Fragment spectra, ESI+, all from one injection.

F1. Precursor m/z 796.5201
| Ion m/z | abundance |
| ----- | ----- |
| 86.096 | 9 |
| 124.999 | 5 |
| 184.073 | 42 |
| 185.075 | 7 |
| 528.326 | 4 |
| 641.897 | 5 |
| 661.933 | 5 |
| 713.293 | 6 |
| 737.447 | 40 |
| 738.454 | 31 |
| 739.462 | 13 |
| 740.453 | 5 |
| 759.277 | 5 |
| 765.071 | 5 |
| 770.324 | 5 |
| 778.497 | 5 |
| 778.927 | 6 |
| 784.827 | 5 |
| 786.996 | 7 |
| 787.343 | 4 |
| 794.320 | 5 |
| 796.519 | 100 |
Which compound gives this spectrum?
Precursor loses C3H9N to 737.447. The spectrum may be mixed. RT 10.6 min. Energy setting: 15.

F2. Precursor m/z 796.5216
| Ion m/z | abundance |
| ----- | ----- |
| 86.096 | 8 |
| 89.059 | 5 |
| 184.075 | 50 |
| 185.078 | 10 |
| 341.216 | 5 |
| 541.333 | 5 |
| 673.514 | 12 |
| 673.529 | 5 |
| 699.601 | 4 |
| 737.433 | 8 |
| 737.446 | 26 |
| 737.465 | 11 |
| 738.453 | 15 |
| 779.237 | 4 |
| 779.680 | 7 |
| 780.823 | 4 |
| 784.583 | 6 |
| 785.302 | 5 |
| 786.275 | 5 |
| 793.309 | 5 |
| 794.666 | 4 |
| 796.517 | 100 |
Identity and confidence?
Unassigned. The spectrum may be mixed. RT 10.7 min. Energy setting: 15.

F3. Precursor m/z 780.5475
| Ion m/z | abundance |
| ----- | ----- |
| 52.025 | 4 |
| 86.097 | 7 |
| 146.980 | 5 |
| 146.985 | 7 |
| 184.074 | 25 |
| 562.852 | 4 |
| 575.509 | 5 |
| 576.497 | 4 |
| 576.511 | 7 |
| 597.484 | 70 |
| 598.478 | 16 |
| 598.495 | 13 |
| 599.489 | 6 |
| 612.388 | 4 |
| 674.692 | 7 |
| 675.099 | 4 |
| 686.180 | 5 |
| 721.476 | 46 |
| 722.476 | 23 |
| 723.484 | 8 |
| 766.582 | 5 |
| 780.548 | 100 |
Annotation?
Probably PC 34:2, C42H80NO8P, as [M+Na]+. Estimated probability 0.89. The spectrum may be mixed. RT 10.9 min. Energy setting: 15.
Peaks:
  86.097 C5H12N+
  146.985 C4H4O4P+
  576.497 C34H67NNaO4+
  721.476 C39H71NaO8P+ (loss of C3H9N)
  722.476 C38H70NNaO8P+ (loss of C4H10)
  723.484 C38H71NNaO8P+•
  780.548 precursor

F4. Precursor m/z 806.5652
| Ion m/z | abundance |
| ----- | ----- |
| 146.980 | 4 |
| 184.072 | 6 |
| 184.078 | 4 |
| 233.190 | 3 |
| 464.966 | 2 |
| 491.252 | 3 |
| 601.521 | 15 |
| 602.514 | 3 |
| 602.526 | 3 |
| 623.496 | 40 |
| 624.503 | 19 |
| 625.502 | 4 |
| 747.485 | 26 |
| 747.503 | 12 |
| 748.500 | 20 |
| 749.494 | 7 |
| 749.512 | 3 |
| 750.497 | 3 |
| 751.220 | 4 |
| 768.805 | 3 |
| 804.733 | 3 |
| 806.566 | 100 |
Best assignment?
Best ion formula, uncertain: C44H82NNaO8P+. Class: Glycerophospholipids. Estimated probability 0.74. RT 10.9 min. Energy setting: 15.
Peaks:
  233.190 C16H25O+
  491.252 C25H41NaO6P+
  748.500 C41H74NaO8P+•
  749.512 C41H75NaO8P+ (loss of C3H7N)
  806.566 precursor

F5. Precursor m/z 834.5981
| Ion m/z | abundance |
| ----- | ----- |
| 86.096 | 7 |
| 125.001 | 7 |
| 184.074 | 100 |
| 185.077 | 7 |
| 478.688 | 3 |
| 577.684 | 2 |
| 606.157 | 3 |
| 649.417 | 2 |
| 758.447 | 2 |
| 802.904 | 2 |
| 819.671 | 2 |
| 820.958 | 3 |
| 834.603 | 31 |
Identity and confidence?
Probably PC 40:6, C48H84NO8P, as [M+H]+. This scan alone may not settle the call. Estimated probability 0.71. The spectrum may be mixed. RT 11.0 min. Energy setting: 15.
Peaks:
  86.096 C5H12N+
  125.001 C2H6O4P+
  184.074 C5H15NO4P+
  834.603 precursor

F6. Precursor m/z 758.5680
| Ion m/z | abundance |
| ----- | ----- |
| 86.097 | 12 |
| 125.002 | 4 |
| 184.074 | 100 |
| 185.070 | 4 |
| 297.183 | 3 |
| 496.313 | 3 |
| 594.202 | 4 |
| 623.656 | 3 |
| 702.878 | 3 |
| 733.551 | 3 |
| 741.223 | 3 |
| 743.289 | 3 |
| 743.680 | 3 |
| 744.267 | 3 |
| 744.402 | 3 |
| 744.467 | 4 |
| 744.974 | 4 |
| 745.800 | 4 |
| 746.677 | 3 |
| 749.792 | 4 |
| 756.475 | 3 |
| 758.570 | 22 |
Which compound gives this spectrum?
Ion C42H81NO8P+, likely [M+H]+ of C42H80NO8P; structure open. Class: Glycerophospholipids. Estimated probability 0.96. The spectrum may be mixed. RT 11.1 min. Energy setting: 15.
Peaks:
  86.097 C5H12N+
  184.074 C5H15NO4P+
  758.570 precursor

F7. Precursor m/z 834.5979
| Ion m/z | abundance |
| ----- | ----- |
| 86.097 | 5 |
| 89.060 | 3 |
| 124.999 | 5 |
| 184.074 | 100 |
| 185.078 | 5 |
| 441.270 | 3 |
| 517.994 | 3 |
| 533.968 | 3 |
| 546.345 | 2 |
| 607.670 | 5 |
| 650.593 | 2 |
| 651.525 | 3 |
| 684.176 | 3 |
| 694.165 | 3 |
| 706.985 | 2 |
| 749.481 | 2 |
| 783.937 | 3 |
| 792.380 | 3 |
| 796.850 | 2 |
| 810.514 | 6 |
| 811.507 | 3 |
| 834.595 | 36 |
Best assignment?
Probably PC 40:6, C48H84NO8P, as [M+H]+. This scan alone may not settle the call. Estimated probability 0.71. The spectrum may be mixed. RT 11.2 min. Energy setting: 15.
Peaks:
  86.097 C5H12N+
  124.999 C2H6O4P+
  184.074 C5H15NO4P+
  834.595 precursor

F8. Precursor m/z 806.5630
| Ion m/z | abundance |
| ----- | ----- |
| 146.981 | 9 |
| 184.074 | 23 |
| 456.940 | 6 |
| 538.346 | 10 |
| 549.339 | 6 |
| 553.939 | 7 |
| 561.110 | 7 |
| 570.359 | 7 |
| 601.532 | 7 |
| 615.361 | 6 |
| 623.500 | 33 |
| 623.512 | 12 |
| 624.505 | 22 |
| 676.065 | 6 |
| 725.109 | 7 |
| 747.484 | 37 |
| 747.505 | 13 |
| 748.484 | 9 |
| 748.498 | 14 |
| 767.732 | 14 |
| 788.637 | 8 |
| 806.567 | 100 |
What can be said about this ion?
Best ion formula, uncertain: C46H81NO8P+. This scan alone may not settle the call. The spectrum may be mixed. RT 11.2 min. Energy setting: 15.

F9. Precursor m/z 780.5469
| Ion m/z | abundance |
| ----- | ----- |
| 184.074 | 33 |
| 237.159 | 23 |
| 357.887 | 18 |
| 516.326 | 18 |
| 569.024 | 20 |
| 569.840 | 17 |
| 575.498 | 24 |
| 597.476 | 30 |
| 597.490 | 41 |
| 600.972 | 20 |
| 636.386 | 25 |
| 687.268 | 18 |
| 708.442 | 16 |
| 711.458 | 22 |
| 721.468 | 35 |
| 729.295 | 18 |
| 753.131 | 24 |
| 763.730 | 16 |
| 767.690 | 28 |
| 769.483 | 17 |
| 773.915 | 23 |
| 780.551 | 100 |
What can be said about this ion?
Best ion formula, uncertain: C42H80NNaO8P+. This scan alone may not settle the call. The spectrum may be mixed. RT 11.3 min. Energy setting: 15.

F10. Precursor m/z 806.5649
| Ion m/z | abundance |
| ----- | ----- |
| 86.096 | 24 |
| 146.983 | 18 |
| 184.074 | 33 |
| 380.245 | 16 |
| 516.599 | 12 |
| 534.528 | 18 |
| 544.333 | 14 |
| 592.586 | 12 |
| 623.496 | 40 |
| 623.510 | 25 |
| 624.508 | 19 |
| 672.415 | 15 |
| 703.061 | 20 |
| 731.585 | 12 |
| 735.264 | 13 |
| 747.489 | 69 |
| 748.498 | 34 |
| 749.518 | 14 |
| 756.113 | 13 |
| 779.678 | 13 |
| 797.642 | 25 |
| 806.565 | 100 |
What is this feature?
Best ion formula, uncertain: C44H82NNaO8P+. The spectrum may be mixed. RT 11.3 min. Energy setting: 15.

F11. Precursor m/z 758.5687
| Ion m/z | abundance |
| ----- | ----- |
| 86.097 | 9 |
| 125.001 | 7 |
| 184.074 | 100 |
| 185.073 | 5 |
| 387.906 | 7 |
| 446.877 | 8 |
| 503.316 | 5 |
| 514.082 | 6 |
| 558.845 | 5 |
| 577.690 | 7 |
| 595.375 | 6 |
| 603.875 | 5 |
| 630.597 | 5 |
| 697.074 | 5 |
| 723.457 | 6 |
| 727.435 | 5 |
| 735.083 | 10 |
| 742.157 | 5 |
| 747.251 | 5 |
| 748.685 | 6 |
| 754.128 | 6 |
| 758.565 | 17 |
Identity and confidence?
Ion C42H81NO8P+, likely [M+H]+ of C42H80NO8P; structure open. Class: Glycerophospholipids. Estimated probability 0.81. The spectrum may be mixed. RT 11.4 min. Energy setting: 15.
Peaks:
  86.097 C5H12N+
  125.001 C2H6O4P+
  184.074 C5H15NO4P+
  503.316 C26H48O7P+
  758.565 precursor

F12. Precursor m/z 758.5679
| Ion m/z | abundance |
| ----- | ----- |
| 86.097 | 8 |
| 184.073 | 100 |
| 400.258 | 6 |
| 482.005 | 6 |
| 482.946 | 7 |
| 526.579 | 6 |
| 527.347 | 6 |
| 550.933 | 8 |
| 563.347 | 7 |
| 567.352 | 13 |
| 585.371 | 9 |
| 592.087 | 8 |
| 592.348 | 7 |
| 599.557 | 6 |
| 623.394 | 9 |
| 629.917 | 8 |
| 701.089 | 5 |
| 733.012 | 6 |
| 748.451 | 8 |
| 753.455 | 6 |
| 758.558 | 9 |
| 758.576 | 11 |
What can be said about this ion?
Ion C42H81NO8P+, likely [M+H]+ of C42H80NO8P; structure open. Class: Glycerophospholipids. Estimated probability 0.78. The spectrum may be mixed. RT 11.5 min. Energy setting: 15.
Peaks:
  86.097 C5H12N+
  184.073 C5H15NO4P+
  758.576 precursor

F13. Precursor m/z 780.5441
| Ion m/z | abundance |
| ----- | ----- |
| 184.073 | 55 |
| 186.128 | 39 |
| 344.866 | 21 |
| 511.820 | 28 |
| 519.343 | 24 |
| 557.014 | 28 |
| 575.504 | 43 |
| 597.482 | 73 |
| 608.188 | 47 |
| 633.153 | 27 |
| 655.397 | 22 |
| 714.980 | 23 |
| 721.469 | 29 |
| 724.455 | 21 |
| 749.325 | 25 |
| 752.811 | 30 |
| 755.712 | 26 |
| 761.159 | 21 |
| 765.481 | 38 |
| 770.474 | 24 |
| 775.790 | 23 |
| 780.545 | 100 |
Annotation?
Best ion formula, uncertain: C44H77NO8P+. The selected precursor is its M+2 isotope peak. The spectrum may be mixed. RT 11.6 min. Energy setting: 15.

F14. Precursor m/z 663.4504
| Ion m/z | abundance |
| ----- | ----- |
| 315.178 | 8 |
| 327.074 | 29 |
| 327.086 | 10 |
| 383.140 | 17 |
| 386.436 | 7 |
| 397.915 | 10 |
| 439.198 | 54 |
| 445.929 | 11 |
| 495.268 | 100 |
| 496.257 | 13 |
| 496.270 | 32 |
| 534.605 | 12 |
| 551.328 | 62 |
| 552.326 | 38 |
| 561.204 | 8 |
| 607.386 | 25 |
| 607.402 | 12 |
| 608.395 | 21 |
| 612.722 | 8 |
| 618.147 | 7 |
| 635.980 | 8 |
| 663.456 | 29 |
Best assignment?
Ion formula C42H64O4P+; adduct and structure open. This scan alone may not settle the call. The spectrum may be mixed. RT 11.9 min. Energy setting: 15.

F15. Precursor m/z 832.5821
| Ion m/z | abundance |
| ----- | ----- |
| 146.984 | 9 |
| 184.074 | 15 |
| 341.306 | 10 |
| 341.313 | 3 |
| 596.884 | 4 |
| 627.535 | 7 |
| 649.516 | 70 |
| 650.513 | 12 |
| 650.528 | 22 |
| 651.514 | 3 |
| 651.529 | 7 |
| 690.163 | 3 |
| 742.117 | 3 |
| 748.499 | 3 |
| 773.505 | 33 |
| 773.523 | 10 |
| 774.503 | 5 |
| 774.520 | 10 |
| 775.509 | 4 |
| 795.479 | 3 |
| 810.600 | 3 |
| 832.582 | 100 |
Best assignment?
Probably PC 38:4, C46H84NO8P, as [M+Na]+. Estimated probability 0.76. RT 12.0 min. Energy setting: 15.
Peaks:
  146.984 C4H4O4P+
  341.306 C21H41O3+
  774.503 C42H74NNaO8P+ (loss of C4H10)
  774.520 C43H76NaO8P+•
  832.582 precursor

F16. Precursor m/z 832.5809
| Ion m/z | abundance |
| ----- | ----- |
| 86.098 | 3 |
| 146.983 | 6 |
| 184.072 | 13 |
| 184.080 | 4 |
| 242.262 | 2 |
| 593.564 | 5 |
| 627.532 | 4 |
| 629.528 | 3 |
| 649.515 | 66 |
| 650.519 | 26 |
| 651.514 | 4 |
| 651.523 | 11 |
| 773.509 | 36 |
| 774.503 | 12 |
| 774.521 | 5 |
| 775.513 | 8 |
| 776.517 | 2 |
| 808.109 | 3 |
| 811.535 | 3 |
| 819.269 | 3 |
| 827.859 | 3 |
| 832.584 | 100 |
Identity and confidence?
Probably PC 38:4, C46H84NO8P, as [M+Na]+. Estimated probability 0.74. RT 12.1 min. Energy setting: 15.
Peaks:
  146.983 C2H5NaO4P+
  593.564 C40H74NaO+
  627.532 C39H72NaO4+
  773.509 C43H75NaO8P+ (loss of C3H9N)
  774.503 C42H74NNaO8P+ (loss of C4H10)
  832.584 precursor

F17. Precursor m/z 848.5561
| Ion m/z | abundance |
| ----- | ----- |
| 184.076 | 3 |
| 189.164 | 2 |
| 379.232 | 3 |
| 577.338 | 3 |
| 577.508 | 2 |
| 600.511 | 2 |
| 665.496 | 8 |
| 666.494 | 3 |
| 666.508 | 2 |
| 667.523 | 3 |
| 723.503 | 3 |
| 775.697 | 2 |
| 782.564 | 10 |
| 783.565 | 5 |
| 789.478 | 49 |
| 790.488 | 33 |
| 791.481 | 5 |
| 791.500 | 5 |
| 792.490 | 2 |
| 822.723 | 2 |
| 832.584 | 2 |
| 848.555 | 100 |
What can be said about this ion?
Ion formula C46H84KNO8P+; adduct and structure open. Another ion of the same compound would help confirm this. RT 12.1 min. Energy setting: 15.

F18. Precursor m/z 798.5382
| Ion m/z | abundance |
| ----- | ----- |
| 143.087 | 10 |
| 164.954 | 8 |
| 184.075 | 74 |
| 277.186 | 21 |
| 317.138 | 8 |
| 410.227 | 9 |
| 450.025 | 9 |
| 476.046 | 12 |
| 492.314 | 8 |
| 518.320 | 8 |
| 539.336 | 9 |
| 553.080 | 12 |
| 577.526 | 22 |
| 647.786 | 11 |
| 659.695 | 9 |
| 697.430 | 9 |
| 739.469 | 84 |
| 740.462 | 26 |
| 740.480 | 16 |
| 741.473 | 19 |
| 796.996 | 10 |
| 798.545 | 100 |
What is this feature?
Best ion formula, uncertain: C42H82KNO8P+. Another ion of the same compound would help confirm this. The spectrum may be mixed. RT 12.2 min. Energy setting: 15.

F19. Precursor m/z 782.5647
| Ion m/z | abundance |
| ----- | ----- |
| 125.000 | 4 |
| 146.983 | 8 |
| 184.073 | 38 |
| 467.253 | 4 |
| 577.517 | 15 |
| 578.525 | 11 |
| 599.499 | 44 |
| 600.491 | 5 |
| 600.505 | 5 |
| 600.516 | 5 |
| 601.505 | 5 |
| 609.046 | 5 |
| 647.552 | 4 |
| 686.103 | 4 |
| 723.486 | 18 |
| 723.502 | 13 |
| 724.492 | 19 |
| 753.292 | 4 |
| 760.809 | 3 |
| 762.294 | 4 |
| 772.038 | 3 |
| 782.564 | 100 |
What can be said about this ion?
Probably PC 34:1, C42H82NO8P, as [M+Na]+. Estimated probability 0.74. The spectrum may be mixed. RT 12.2 min. Energy setting: 15.
Peaks:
  146.983 C2H5NaO4P+
  467.253 C23H41NaO6P+
  724.492 C38H72NNaO8P+ (loss of C4H10)
  782.564 precursor

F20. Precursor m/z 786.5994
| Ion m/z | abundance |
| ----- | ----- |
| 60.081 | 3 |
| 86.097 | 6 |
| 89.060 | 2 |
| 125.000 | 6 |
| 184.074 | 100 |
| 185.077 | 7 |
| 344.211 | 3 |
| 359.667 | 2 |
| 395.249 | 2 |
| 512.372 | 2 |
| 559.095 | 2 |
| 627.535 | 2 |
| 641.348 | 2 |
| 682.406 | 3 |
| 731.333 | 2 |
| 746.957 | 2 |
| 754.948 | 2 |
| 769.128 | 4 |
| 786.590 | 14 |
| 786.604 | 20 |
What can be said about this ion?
Ion formula C44H85NO8P+; adduct and structure open. Class: Glycerophospholipids. This scan alone may not settle the call. Estimated probability 0.94. The spectrum may be mixed. RT 12.2 min. Energy setting: 15.
Peaks:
  86.097 C5H12N+
  125.000 C2H6O4P+
  184.074 C5H15NO4P+
  786.604 precursor

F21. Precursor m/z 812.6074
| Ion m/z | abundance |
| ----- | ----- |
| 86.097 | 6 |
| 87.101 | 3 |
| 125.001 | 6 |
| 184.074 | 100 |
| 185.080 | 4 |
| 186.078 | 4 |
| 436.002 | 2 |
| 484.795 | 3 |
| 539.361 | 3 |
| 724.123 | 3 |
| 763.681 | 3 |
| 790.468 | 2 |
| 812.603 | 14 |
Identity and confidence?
A weak lead: PC 38:4, C46H84NO8P, [M+H]+. The selected precursor is its M+2 isotope peak. Estimated probability 0.59. The spectrum may be mixed. RT 12.2 min. Energy setting: 15.

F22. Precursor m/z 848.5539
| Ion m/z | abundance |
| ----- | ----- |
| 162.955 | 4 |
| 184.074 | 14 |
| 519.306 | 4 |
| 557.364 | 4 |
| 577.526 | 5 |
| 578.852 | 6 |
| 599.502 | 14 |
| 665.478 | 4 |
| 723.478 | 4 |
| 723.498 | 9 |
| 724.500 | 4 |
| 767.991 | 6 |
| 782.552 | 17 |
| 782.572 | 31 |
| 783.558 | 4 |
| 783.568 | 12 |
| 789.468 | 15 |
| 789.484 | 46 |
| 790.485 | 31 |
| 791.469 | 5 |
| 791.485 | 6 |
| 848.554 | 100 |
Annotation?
Probably PC 38:4, C46H84NO8P, as [M+K]+. Another ion of the same compound would help confirm this. Estimated probability 0.82. RT 12.3 min. Energy setting: 15.
Peaks:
  162.955 C2H5KO4P+
  599.502 C39H67O4+
  723.478 C39H73KO7P+
  782.552 C42H82KNO7P+ (loss of C4H2O)
  789.484 C43H75KO8P+ (loss of C3H9N)
  790.485 C42H74KNO8P+ (loss of C4H10)
  791.485 C42H75KNO8P+•
  848.554 precursor

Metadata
Mass spectrometer: Waters SYNAPT G2-S
